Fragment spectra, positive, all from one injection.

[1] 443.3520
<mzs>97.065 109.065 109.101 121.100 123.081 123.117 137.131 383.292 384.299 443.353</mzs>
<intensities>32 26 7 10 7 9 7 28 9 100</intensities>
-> The ion is C29H47O3+. This scan alone may not settle the call. RT = 6.7 min

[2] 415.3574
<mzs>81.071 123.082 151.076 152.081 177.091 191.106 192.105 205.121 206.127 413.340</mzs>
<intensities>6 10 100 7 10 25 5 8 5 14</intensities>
<ion>"C6H9+" "C8H11O+" "C9H11O2+" "" "C11H13O2+" "C12H15O2+" "" "" "" ""</ion>
-> Best ion formula, uncertain: C28H47O2+. This scan alone may not settle the call. Estimated probability 0.86. RT = 6.7 min.
Ranked candidates for C28H46O2 [M+H]+: 0.11 dehydro-gamma-tocopherol, Cc1c(O)cc2c(c1C)OC(C)(CCCC(C)CCCC(C)CCCC(C)C)C=C2; 0.07 CC(C)=CCCC(C)CCCC(C)CCCC1(C)CCc2cc(O)c(C)c(C)c2O1; 0.06 CC(=CCCC(C)CCCC1(C)CCc2cc(O)c(C)c(C)c2O1)CCCC(C)C; 0.06 Cc1cc(O)c(C)c2c1OC(C)(CCCC(C)CCCC(C)CCCC(C)C)C=C2; 0.05 CC(=CCCC(C)CCCC1(C)CCc2c(C)c(O)cc(C)c2O1)CCCC(C)C; 0.65 other

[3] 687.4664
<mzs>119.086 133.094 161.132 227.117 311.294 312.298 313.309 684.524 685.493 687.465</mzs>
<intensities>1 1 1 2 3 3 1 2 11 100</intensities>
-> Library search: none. No confident formula. Small ions: 161.132 C12H17+, 119.086 C9H11+. RT = 6.7 min

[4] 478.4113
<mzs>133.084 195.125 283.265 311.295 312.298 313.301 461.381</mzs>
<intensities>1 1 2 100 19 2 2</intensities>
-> The ion is C26H56NO6+. Much of the strong signal is not assigned to this ion. RT = 6.7 min

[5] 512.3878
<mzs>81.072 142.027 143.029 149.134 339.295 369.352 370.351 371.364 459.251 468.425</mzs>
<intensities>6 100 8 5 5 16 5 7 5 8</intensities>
<ion>"" "C2H9NO4P+" "" "C11H17+" "" "C27H45+" "" "" "" ""</ion>
-> Ion C29H55NO4P+, likely [M+H]+ of C29H54NO4P; structure open. Class: Steroids and steroid derivatives. This scan alone may not settle the call. Estimated probability 0.76. RT = 6.8 min.
Ranked candidates for C29H54NO4P [M+H]+: 0.12 CC(C)CCCC(C)C1CCC2C3CCC4CC(OP(=O)(O)OCCN)CCC4(C)C3CCC12C (in silico); 0.88 other

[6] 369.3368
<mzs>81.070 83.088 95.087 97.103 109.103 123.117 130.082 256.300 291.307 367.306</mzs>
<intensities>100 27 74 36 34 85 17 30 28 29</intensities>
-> The ion is C23H45O3+. RT = 6.9 min

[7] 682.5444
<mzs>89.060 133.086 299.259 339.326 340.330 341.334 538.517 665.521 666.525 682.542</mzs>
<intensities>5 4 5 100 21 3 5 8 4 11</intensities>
<ion>"" "" "C18H35O3+" "C22H43O2+" "" "" "" "C36H73O10+ (NH3 lost)" "" "C36H76NO10+ precursor"</ion>
-> Ion C36H76NO10+, likely [M+NH4]+ of C36H72O10; structure open. Estimated probability 0.87. RT = 7.0 min.
Ranked candidates for C36H72O10 [M+NH4]+: 0.18 CCCCCCCCCCCCCCCCCCCC(=O)OCCOCCOCCOCCOCCOCCOCCOCCO (in silico); 0.05 CCCCCCCCC=CCCCCCCCCOCCOCCOCCOCCOCCOCCOCCOCCOCCO; 0.77 other

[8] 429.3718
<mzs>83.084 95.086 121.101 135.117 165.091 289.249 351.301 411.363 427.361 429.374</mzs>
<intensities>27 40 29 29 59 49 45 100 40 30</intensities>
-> Best ion formula, uncertain: C29H49O2+. RT = 7.1 min

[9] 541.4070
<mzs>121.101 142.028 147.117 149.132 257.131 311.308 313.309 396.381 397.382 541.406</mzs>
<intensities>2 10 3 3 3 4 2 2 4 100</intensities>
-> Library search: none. No confident formula. Small ions: 147.117 C11H15+. RT = 7.2 min

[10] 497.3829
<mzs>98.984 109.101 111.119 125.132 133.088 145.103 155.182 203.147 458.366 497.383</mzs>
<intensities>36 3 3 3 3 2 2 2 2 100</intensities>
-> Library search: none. No confident formula. Small ions: 125.132 C9H17+, 109.101 C8H13+. RT = 7.3 min

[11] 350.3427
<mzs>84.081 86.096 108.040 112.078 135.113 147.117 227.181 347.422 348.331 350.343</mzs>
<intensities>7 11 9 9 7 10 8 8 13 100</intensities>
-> Best ion formula, uncertain: C23H44NO+. This scan alone may not settle the call. RT = 7.5 min

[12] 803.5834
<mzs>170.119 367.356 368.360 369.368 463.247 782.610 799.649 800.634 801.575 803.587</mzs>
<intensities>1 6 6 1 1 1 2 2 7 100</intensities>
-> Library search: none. No confident formula. RT = 7.5 min

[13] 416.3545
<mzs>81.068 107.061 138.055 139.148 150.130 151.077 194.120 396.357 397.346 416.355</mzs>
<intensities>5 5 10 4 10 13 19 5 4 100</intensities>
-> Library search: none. No confident formula. Small ions: 139.148 C10H19+. RT = 7.5 min

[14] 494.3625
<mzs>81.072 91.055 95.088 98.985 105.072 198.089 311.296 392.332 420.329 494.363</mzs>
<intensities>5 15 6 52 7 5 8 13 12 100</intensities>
<ion>"" "C7H7+" "" "H4O4P+" "" "C6H17NO4P+" "C20H39O2+" "C21H47NO3P+" "" "C25H53NO6P+ precursor"</ion>
-> Best ion formula, uncertain: C25H53NO6P+. Estimated probability 0.64. RT = 7.5 min.
Ranked candidates for C25H49O6P [M+NH4]+: 0.15 [(E)-1-dimethoxyphosphorylhenicos-2-enyl] methyl carbonate, CCCCCCCCCCCCCCCCCCC=CC(OC(=O)OC)P(=O)(OC)OC; 0.85 other

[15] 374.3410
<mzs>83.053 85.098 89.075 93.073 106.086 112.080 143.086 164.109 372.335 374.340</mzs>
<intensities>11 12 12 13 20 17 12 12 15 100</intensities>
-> Best ion formula, uncertain: C23H45NNaO+. This ion alone may not settle the call. Much of the strong signal is not assigned to this ion. RT = 7.6 min

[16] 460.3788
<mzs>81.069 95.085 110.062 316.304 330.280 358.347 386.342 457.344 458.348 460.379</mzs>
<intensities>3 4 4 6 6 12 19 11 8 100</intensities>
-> Best ion formula, uncertain: C29H50NO3+. RT = 7.7 min

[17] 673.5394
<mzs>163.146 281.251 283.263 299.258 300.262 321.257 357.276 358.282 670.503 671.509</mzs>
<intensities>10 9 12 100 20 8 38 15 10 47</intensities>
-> Best ion formula, uncertain: C42H73O6+. This scan alone may not settle the call. RT = 7.8 min

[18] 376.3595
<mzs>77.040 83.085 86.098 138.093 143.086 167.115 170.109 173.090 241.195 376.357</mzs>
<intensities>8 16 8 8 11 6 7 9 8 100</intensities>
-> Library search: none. No confident formula. Small ions: 143.086 C11H11+, 83.085 C6H11+. RT = 7.9 min

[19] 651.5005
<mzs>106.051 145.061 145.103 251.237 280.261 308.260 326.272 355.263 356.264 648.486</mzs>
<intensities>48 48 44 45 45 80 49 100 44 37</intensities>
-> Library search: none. No confident formula. Small ions: 145.061 C5H9N2O3+, 106.051 C3H8NO3+. RT = 8.0 min

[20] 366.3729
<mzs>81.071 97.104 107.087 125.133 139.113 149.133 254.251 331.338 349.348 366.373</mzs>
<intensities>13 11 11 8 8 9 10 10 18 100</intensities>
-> Tentatively the lipid FA 24:1 amide (C24H47NO, [M+H]+). RT = 8.1 min

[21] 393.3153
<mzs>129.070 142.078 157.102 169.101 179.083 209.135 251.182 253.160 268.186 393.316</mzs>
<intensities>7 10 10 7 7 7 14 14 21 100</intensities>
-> Best ion formula, uncertain: C28H41O+. This scan alone may not settle the call. RT = 8.2 min

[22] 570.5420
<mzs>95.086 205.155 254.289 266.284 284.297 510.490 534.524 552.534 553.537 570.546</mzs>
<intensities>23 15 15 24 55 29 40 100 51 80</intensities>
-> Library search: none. No confident formula. Neutral losses: H2O to 552.534, 2 H2O to 534.524. Small ions: 95.086 C7H11+. RT = 8.4 min

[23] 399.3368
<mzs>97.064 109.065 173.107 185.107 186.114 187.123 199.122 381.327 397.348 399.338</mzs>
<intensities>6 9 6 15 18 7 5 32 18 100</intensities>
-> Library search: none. No confident formula. Neutral losses: H2O to 381.327. Small ions: 173.107 C11H13N2+. RT = 8.4 min

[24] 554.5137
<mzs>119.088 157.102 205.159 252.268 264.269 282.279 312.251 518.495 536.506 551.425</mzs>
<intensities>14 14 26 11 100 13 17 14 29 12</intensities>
<ion>"" "C12H13+" "C14H21O+" "C17H34N+" "C18H34N+" "C18H36NO+" "" "C34H64NO2+ (2 H2O lost)" "C34H66NO3+ (H2O lost)" ""</ion>
-> Probably Cer 34:1;O3, C34H67NO4, as [M+H]+. Estimated probability 0.75. RT = 8.4 min

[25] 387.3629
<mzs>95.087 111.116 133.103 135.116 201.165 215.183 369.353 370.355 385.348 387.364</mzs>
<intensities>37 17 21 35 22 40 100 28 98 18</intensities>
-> The ion is C27H47O+. RT = 9.0 min

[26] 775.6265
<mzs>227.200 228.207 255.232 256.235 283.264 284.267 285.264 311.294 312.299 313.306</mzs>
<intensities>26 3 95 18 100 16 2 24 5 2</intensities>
<ion>"C14H27O2+" "" "C16H31O2+" "" "C18H35O2+" "" "" "C20H39O2+" "" ""</ion>
-> Best ion formula, uncertain: C44H87O10+. This ion alone may not settle the call. Estimated probability 0.68. RT = 9.0 min

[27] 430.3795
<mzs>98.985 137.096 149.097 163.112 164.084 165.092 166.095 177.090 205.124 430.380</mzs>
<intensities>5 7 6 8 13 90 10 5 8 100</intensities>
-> Best ion formula, uncertain: C29H49O2+. What was isolated is the M+1 isotope of that ion. Estimated probability 0.74. RT = 9.1 min

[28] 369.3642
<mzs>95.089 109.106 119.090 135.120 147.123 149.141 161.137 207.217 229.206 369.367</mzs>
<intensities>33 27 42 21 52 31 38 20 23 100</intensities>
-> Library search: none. No confident formula. Small ions: 149.141 C5H17N4O+. RT = 9.2 min

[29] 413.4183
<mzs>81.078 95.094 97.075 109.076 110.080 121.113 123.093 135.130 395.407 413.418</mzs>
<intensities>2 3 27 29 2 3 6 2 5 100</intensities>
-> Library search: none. No confident formula. Neutral losses: H2O to 395.407. Small ions: 123.093 C7H11N2+, 109.076 C6H9N2+. RT = 9.2 min

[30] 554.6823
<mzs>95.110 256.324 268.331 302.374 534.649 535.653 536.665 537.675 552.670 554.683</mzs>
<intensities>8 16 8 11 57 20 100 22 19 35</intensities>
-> Reads as inorganic or metal-containing ion. This scan alone may not settle the call. Estimated probability 0.77. RT = 9.3 min

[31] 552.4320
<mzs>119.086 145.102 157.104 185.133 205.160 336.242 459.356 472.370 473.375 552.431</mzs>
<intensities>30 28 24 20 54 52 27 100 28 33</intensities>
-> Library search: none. No confident formula. Small ions: 145.102 C11H13+, 119.086 C9H11+. RT = 10.1 min

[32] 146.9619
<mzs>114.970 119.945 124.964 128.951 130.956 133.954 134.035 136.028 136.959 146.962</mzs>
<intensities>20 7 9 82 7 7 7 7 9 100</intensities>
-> Reads as inorganic or metal-containing ion. Estimated probability 0.80. RT = 10.5 min

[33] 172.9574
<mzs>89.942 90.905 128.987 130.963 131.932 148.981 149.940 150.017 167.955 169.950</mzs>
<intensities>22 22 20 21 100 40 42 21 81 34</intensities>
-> Reads as inorganic or metal-containing ion. Estimated probability 0.65. RT = 11.3 min

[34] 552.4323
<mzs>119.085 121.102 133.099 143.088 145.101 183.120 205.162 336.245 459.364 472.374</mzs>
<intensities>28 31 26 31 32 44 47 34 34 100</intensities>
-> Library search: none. No confident formula. Small ions: 145.101 C11H13+, 121.102 C9H13+. RT = 11.9 min

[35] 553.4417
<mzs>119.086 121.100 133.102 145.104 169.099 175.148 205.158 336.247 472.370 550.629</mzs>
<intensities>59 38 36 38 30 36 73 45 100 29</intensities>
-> Best ion formula, uncertain: C40H57O+. RT = 12.0 min

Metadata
Sample origin: Homo sapiens
Acquired on: maXis
Material: feces (swab extract)
Extract: 90% ethanol
Study: AMG 500 09202016
Repository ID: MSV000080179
